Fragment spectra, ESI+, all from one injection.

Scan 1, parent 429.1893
411.179 100 C24H27O6+ loss of H2O
429.188 65 C24H29O7+ (precursor)
393.169 50 C24H25O5+ loss of 2 H2O
284.139 44
207.101 33 C12H15O3+
193.086 23 C11H13O3+
412.182 16
219.101 15 C13H15O3+
368.242 11
113.096 10 C7H13O+
382.172 9
394.172 9
74.024 8
205.085 8 C12H13O3+
85.101 8 C6H13+
267.112 8
183.076 8
104.034 7
72.081 5
285.142 5
383.181 5
177.091 5 C11H13O2+
155.081 4
147.116 4 C11H15+
191.106 4 C12H15O2+
369.244 4
175.075 4
312.134 4
95.085 4
149.096 4
121.101 3
189.091 3
365.174 3
136.062 3
133.101 3
119.085 3
Assignment: Ion formula probably C24H29O7+. Retention time: 295 s.

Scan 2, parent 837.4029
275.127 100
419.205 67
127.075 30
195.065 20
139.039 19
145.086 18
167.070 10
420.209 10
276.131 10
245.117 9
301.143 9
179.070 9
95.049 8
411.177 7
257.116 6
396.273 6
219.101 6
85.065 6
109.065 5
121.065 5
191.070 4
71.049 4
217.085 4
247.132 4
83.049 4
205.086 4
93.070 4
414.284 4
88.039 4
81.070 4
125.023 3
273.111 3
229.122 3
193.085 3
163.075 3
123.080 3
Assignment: The ion at 419.205 would be the monomer if this is a proton-bound dimer. Low-mass fragments fit 145.086 C7H13O3+, 139.039 C7H7O3+, 127.075 C7H11O2+, 109.065 C7H9O+, 95.049 C6H7O+, 85.065 C5H9O+. No formula scored well. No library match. Retention time: 295 s.

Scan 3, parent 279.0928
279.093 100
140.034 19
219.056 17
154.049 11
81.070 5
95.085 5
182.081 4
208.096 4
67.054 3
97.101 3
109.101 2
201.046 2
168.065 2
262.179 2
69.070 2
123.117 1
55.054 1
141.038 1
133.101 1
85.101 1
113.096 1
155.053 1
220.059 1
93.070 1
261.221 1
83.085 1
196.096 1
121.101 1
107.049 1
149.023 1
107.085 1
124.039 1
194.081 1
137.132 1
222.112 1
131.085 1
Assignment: Ion formula probably C18H16OP+. This scan alone may not settle the call. Retention time: 300 s.

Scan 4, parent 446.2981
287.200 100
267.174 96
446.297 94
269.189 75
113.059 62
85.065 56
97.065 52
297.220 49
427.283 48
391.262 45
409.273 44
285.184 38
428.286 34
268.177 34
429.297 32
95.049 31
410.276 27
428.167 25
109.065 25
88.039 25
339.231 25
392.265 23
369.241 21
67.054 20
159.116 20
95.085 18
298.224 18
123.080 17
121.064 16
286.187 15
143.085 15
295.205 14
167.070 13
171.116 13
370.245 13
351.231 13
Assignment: Ion formula probably C27H41O5+. What was isolated is the M+1 isotope of that ion. Retention time: 300 s.

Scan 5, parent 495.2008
275.117 100 C18H15N2O+
495.201 47 C29H27N4O4+ (precursor)
261.102 35 C17H13N2O+
131.049 34 C9H7O+
145.076 21 C9H9N2+
120.080 15 C8H10N+
276.120 11
330.123 10 C20H16N3O2+
477.191 8 C29H25N4O3+ loss of H2O
263.117 7 C17H15N2O+
262.107 6
233.107 5 C16H13N2+
157.076 3
302.128 3
103.054 2
106.065 2
133.076 2
Assignment: C29H27N4O4+; most likely C29H26N4O4 as [M+H]+. No structure assigned. Class: Carboxylic acids and derivatives. Retention time: 302 s.

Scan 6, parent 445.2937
445.294 100 C27H41O5+ (precursor)
267.174 54 C19H23O+
409.273 30 C27H37O3+ loss of 2 H2O
85.065 21 C5H9O+
113.059 20 C6H9O2+
285.184 20 C19H25O2+
297.220 19 C21H29O+
88.039 19
427.282 19 C27H39O4+ loss of H2O
391.262 18 C27H35O2+ loss of 3 H2O
427.164 15
97.065 14 C6H9O+
351.231 12 C24H31O2+ loss of C3H10O3
121.065 11 C8H9O+
143.085 9 C11H11+
95.049 9 C6H7O+
123.080 8 C8H11O+
295.205 8 C21H27O+
109.065 8 C7H9O+
67.054 8 C5H7+
369.241 7 C24H33O3+ loss of C3H8O2
118.050 7
171.116 7 C13H15+
249.163 7
145.101 7 C11H13+
268.177 6
121.101 6 C9H13+
95.085 6 C7H11+
339.231 6 C23H31O2+
159.116 6 C12H15+
243.174 5 C17H23O+
119.085 5 C9H11+
133.101 5 C10H13+
229.158 5 C16H21O+
147.117 5 C11H15+
185.132 5 C14H17+
Assignment: C27H41O5+; most likely C27H40O5 as [M+H]+. No structure assigned. Retention time: 302 s.

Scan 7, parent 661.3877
661.387 100 C31H54N6NaO8+ (precursor)
617.361 18 C29H50N6NaO7+ loss of C2H4O
557.340 6 C27H46N6NaO5+
629.361 5 C30H50N6NaO7+ loss of CH4O
601.367 5 C29H50N6NaO6+ loss of C2H4O2
585.334 4 C28H46N6NaO6+ loss of C3H8O2
500.320 3
618.364 3
589.368 2
643.377 2 C31H52N6NaO7+ loss of H2O
379.114 1 C17H19N2O8+
273.072 1
387.236 1
432.257 1
633.393 1 C30H54N6NaO7+ loss of CO
425.192 1
611.351 1
602.371 1
583.356 1 C29H48N6NaO5+ loss of C2H6O3
630.364 1
541.346 1
558.345 1
586.338 1
472.287 1
501.323 1
Assignment: C31H54N6NaO8+; most likely C31H54N6O8 as [M+Na]+. No structure assigned. Retention time: 303 s.

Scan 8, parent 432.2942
74.024 100 C2H4NO2+
354.263 72 C20H36NO4+ loss of C2H6O3
104.034 59 C3H6NO3+
372.273 33 C20H38NO5+ loss of C2H4O2
60.045 25 C2H6NO+
371.261 18
95.085 14 C7H11+
81.070 14 C6H9+
151.039 12 C8H7O3+
336.253 11 C20H34NO3+ loss of C2H8O4
113.096 11 C7H13O+
121.101 10 C9H13+
133.101 10 C10H13+
355.266 10
109.101 9 C8H13+
292.263 9 C19H34NO+
308.257 9 C19H34NO2+
85.101 9 C6H13+
70.029 9 C3H4NO+
69.070 8 C5H9+
67.054 8 C5H7+
83.085 7 C6H11+
263.236 7 C18H31O+
93.070 6 C7H9+
290.247 6 C19H32NO+
80.049 6 C5H6N+
124.039 6 C6H6NO2+
97.101 6 C7H13+
146.044 5 C5H8NO4+
123.116 5 C9H15+
119.085 5 C9H11+
57.070 5 C4H9+
245.226 5
301.215 5 C20H29O2+
58.029 5 C2H4NO+
319.225 5
Assignment: [M+H]+ of C22H41NO7; probably 4-acetyloxy-2-amino-3,5,14-trihydroxyicos-6-enoic acid, CCCCCCC(O)CCCCCCC=CC(O)C(OC(C)=O)C(O)C(N)C(=O)O or a near isomer. Retention time: 304 s.
Candidates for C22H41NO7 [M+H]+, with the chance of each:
  Sphingofungin C, CCCCCCC(O)CCCCCCC=CC(OC(C)=O)C(O)C(O)C(N)C(=O)O (0.21)
  4-acetyloxy-2-amino-3,5,14-trihydroxyicos-6-enoic acid, CCCCCCC(O)CCCCCCC=CC(O)C(OC(C)=O)C(O)C(N)C(=O)O (0.04)
  not listed (0.75)

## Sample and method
Species named by the depositors: Alternaria
Instrument: Q Exactive
Run details: material: fungal culture extract; method: C18 reverse phase, positive ESI, Q Exactive; time: 3 weeks; extract: ethyl acetate
Dataset: Chemical and Genetic Fungal Diversity
